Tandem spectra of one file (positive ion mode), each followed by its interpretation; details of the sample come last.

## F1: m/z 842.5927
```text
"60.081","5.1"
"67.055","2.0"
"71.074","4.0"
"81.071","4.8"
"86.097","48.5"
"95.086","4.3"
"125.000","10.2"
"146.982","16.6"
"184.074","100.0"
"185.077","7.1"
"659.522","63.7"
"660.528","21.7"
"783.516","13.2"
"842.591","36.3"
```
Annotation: Low-mass fragments fit 86.097 C5H12N+, 60.081 C3H10N+. Retention 6.6 min.

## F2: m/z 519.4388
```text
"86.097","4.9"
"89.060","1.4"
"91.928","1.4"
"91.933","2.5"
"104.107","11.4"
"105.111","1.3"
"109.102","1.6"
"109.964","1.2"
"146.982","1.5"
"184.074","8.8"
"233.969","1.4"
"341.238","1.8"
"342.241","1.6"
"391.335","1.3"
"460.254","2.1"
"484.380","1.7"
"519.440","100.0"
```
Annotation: Low-mass fragments fit 109.102 C8H13+, 104.107 C5H14NO+, 89.060 C4H9O2+, 86.097 C5H12N+. Often a marker: 104.107 (choline); isomers are possible. Retention 6.7 min.

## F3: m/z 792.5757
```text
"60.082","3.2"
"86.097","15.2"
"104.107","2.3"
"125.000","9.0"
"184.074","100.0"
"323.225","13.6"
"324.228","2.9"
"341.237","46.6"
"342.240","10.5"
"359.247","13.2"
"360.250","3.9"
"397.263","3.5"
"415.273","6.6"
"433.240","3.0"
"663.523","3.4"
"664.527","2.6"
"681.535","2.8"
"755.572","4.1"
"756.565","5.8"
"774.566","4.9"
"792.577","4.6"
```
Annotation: Ion C42H83NO10P+, likely [M+H]+ of C42H82NO10P; structure open. Likely class: Glycerophospholipids. Confidence 0.74. Retention 6.7 min.
Fragment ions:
m/z 792.577 C42H83NO10P+ (precursor)
m/z 774.566 C42H81NO9P+ loss of H2O
m/z 323.225 C19H31O4+
m/z 125.000 C2H6O4P+
m/z 86.097 C5H12N+

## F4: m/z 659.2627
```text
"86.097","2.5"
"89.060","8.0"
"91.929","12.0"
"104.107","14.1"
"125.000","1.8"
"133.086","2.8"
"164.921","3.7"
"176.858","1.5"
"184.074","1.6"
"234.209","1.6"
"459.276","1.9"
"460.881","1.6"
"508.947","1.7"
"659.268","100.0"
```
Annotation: Low-mass fragments fit 104.107 C5H14NO+, 89.060 C4H9O2+, 86.097 C5H12N+. Often a marker: 104.107 (choline), 89.060 (polyethylene glycol unit); isomers are possible. Retention 6.7 min.

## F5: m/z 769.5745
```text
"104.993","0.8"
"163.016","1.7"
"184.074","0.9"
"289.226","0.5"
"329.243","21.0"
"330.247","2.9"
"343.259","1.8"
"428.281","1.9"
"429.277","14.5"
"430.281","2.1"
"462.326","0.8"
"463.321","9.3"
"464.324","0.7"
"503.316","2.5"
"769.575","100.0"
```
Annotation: Best ion formula, uncertain: C42H83NaO8P+. Another ion of the same compound would help confirm this. Confidence 0.66. Retention 6.7 min.

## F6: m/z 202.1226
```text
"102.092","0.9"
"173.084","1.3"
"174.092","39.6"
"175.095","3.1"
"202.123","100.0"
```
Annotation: [M+H]+ of C13H15NO; best candidate, uncertain: 6-ethoxy-2,4-dimethylquinoline, CCOc1ccc2nc(C)cc(C)c2c1. Confidence 0.67. Retention 6.8 min.
Fragment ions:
m/z 202.123 C13H16NO+ (precursor)
m/z 174.092 C11H12NO+ loss of C2H4
Structure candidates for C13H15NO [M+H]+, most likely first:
6-ethoxy-2,4-dimethylquinoline, CCOc1ccc2nc(C)cc(C)c2c1 (67%)
something else (33%)

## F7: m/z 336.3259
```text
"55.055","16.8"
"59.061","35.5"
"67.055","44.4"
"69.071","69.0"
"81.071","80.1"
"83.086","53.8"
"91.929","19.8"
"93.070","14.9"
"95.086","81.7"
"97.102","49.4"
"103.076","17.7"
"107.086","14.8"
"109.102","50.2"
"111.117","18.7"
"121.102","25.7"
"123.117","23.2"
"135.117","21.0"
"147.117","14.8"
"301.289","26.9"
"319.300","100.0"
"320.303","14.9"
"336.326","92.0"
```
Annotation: Tentatively the lipid FA 22:2 amide (C22H41NO, [M+H]+). Confidence 0.91. Retention 6.8 min.
Fragment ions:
m/z 336.326 C22H42NO+ (precursor)
m/z 319.300 C22H39O+ loss of NH3
m/z 301.289 C22H37+ loss of H2O + NH3
m/z 147.117 C11H15+
m/z 135.117 C10H15+
m/z 123.117 C9H15+
m/z 121.102 C9H13+
m/z 111.117 C8H15+
m/z 109.102 C8H13+
m/z 107.086 C8H11+
m/z 97.102 C7H13+
m/z 95.086 C7H11+
m/z 93.070 C7H9+
m/z 83.086 C6H11+
m/z 81.071 C6H9+
m/z 69.071 C5H9+
m/z 67.055 C5H7+
m/z 55.055 C4H7+

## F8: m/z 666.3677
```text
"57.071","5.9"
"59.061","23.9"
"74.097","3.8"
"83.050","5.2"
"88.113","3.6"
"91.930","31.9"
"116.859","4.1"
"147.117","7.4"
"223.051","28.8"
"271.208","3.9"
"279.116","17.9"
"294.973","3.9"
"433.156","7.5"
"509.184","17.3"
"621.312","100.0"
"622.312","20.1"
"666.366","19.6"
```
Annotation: Precursor loses C2H7N to 621.312. Low-mass fragments fit 59.061 C2H7N2+, 57.071 C4H9+. Retention 6.8 min.

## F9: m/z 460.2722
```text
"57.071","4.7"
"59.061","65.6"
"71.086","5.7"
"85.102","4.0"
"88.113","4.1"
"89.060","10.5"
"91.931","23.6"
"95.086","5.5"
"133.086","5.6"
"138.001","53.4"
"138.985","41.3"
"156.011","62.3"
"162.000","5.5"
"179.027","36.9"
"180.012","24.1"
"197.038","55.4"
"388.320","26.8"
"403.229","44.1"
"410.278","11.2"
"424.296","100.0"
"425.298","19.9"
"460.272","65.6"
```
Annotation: Precursor loses HCl to 424.296. Low-mass fragments fit 95.086 C7H11+, 89.060 C4H9O2+, 71.086 C5H11+, 59.061 C2H7N2+. Retention 6.8 min.

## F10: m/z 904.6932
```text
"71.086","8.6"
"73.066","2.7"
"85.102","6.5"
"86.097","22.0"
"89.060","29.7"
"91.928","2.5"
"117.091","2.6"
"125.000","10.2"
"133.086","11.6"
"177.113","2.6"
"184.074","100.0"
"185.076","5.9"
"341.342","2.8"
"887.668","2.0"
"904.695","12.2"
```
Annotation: Low-mass fragments fit 89.060 C4H9O2+, 86.097 C5H12N+, 85.102 C6H13+, 71.086 C5H11+. Often a marker: 89.060 (polyethylene glycol unit); isomers are possible. Retention 6.8 min.

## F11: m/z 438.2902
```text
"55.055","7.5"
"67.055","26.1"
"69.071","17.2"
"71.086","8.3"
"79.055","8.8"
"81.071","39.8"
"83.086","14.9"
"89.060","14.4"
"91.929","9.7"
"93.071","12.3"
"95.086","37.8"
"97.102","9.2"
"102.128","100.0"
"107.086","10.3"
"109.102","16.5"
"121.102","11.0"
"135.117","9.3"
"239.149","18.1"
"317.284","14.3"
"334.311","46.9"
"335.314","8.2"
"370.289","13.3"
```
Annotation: Low-mass fragments fit 121.102 C9H13+, 109.102 C8H13+, 107.086 C8H11+, 102.128 C6H16N+, 97.102 C7H13+, 95.086 C7H11+, 93.071 C7H9+, 89.060 C4H9O2+, 83.086 C6H11+, 81.071 C6H9+, 79.055 C6H7+, 71.086 C5H11+, 69.071 C5H9+, 67.055 C5H7+, 55.055 C4H7+. Retention 6.8 min.

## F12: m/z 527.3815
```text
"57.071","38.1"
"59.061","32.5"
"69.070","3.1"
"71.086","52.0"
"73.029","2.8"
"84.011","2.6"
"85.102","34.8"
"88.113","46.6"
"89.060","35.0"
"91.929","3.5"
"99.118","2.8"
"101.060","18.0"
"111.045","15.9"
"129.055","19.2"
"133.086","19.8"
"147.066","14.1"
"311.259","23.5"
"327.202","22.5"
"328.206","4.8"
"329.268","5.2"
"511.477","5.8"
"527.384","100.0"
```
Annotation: Low-mass fragments fit 99.118 C7H15+, 89.060 C4H9O2+, 88.113 C5H14N+, 85.102 C6H13+, 73.029 C3H5O2+, 71.086 C5H11+, 69.070 C5H9+, 59.061 C2H7N2+, 57.071 C4H9+. Often a marker: 89.060 (polyethylene glycol unit); isomers are possible. Retention 6.8 min.

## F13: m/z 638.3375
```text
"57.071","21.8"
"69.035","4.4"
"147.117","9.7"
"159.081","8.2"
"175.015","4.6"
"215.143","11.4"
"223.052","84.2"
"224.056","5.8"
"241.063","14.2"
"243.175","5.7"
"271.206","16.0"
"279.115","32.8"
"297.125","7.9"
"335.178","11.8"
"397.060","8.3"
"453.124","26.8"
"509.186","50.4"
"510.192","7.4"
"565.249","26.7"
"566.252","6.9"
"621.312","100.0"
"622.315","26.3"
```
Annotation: [M+NH4]+ of C33H50O7P2; best candidate, uncertain: CC(C)(C)c1ccc(OP2OCC3(CO2)COP(=O)(Oc2ccc(C(C)(C)C)cc2C(C)(C)C)OC3)c(C(C)(C)C)c1. Confidence 0.55. Retention 6.9 min.
Fragment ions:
m/z 621.312 C33H51O7P2+ loss of NH3
m/z 565.249 C29H43O7P2+ loss of C4H11N
m/z 509.186 C25H35O7P2+
m/z 453.124 C21H27O7P2+
m/z 397.060 C17H19O7P2+
m/z 297.125 C15H22O4P+
m/z 271.206 C19H27O+
m/z 243.175 C17H23O+
m/z 241.063 C11H14O4P+
m/z 215.143 C15H19O+
m/z 175.015 C6H8O4P+
m/z 159.081 C11H11O+
m/z 147.117 C11H15+
m/z 57.071 C4H9+
Structure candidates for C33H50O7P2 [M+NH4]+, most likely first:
CC(C)(C)c1ccc(OP2OCC3(CO2)COP(=O)(Oc2ccc(C(C)(C)C)cc2C(C)(C)C)OC3)c(C(C)(C)C)c1 (55%)
something else (45%)

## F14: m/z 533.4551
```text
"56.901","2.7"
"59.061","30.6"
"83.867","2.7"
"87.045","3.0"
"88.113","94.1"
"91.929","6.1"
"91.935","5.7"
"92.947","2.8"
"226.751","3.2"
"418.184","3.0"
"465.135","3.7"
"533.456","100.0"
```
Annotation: Ion formula C32H62NaO4+; adduct and structure open. Another ion of the same compound would help confirm this. Some main peaks are unassigned, so the spectrum may be mixed. Retention 6.9 min.

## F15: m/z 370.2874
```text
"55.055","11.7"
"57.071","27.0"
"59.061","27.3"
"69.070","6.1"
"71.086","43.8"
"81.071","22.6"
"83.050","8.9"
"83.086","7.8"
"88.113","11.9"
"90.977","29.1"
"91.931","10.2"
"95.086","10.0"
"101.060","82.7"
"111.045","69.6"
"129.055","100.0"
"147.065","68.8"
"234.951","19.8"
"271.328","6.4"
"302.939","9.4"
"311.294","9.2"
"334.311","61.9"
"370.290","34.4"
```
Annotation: Precursor loses HCl to 334.311. Low-mass fragments fit 95.086 C7H11+, 88.113 C5H14N+, 83.086 C6H11+, 81.071 C6H9+, 71.086 C5H11+, 69.070 C5H9+, 59.061 C2H7N2+, 57.071 C4H9+, 55.055 C4H7+. Retention 6.9 min.

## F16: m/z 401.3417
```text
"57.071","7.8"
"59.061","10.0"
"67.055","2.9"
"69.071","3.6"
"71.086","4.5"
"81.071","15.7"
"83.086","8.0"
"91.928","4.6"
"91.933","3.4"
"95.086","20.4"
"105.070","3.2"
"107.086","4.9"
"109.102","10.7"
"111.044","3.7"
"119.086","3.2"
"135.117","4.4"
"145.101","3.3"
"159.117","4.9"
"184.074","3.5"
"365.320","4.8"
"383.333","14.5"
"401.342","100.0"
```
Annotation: [M+H]+ of C27H44O2; a weak lead is 7-Oxocholesterol, CC(C)CCCC(C)C1CCC2C3C(=O)C=C4CC(O)CCC4(C)C3CCC12C or something close to it. Confidence 0.60. Retention 6.9 min.
Fragment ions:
m/z 401.342 C27H45O2+ (precursor)
m/z 383.333 C27H43O+ loss of H2O
m/z 365.320 C27H41+ loss of 2 H2O
m/z 159.117 C12H15+
m/z 145.101 C11H13+
m/z 135.117 C10H15+
m/z 119.086 C9H11+
m/z 111.044 C6H7O2+
m/z 109.102 C8H13+
m/z 107.086 C8H11+
m/z 105.070 C8H9+
m/z 95.086 C7H11+
m/z 83.086 C6H11+
m/z 81.071 C6H9+
m/z 71.086 C5H11+
m/z 69.071 C5H9+
m/z 67.055 C5H7+
m/z 57.071 C4H9+

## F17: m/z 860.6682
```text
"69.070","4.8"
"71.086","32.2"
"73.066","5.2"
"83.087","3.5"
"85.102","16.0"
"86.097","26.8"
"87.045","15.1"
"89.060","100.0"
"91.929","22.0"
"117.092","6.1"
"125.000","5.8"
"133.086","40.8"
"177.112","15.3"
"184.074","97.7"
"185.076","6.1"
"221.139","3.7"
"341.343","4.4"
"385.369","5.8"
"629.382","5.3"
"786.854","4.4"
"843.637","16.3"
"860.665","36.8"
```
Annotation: Low-mass fragments fit 89.060 C4H9O2+, 87.045 C4H7O2+, 86.097 C5H12N+, 85.102 C6H13+, 71.086 C5H11+. Often a marker: 89.060 (polyethylene glycol unit); isomers are possible. Retention 6.9 min.

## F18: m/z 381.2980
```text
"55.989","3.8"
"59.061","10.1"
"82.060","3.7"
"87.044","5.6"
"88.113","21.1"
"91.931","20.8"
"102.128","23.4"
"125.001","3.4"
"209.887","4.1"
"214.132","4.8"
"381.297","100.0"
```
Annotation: Ion formula C21H42NaO4+; adduct and structure open. Another ion of the same compound would help confirm this. Retention 7.0 min.

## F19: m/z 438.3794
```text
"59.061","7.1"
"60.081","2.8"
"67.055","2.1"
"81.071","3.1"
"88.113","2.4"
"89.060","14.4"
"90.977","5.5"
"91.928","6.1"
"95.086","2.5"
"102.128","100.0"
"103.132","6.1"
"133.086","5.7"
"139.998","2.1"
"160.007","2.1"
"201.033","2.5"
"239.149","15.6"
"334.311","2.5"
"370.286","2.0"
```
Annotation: Best ion formula, uncertain: C23H52NO6+. Confidence 0.76. Retention 7.0 min.
Fragment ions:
m/z 239.149 C10H23O6+

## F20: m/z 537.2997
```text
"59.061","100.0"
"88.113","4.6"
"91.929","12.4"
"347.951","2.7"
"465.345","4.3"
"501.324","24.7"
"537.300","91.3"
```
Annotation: Precursor loses HCl to 501.324. Low-mass fragments fit 59.061 C2H7N2+. Retention 7.0 min.

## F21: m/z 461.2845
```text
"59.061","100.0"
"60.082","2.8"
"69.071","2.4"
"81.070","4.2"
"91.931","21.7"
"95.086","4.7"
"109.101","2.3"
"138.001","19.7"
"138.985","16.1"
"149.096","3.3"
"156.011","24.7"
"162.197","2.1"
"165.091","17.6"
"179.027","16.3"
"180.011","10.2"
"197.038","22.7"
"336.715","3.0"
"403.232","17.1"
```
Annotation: Low-mass fragments fit 59.061 C2H7N2+. Candidate ion formulas, none certain: C26H41N2O3S+, score 0.09. Retention 7.0 min.

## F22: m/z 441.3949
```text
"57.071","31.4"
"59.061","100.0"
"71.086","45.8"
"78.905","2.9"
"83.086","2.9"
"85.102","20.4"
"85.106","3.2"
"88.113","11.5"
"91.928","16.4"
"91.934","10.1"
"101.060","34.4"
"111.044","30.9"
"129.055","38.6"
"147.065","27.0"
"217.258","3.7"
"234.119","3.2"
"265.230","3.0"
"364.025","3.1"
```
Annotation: Ion C27H53O4+, likely [M+H]+ of C27H52O4; structure open. Confidence 0.89. Retention 7.0 min.
Fragment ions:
m/z 147.065 C6H11O4+
m/z 129.055 C6H9O3+
m/z 111.044 C6H7O2+
m/z 101.060 C5H9O2+
m/z 85.102 C6H13+
m/z 71.086 C5H11+
m/z 57.071 C4H9+
Structure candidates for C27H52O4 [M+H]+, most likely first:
CCCCCCCCCCCCCOC(=O)CCCCC(=O)OCCCCCCCC (in silico) (14%)
something else (86%)

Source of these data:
Organism or sample type: Homo sapiens
Mass spectrometer: Q-Exactive
Preparation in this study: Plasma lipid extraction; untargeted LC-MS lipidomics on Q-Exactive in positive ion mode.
Material: plasma
Method: positive mode LC-MS, Q-Exactive
Clinical group: early-stage lung cancer
Title: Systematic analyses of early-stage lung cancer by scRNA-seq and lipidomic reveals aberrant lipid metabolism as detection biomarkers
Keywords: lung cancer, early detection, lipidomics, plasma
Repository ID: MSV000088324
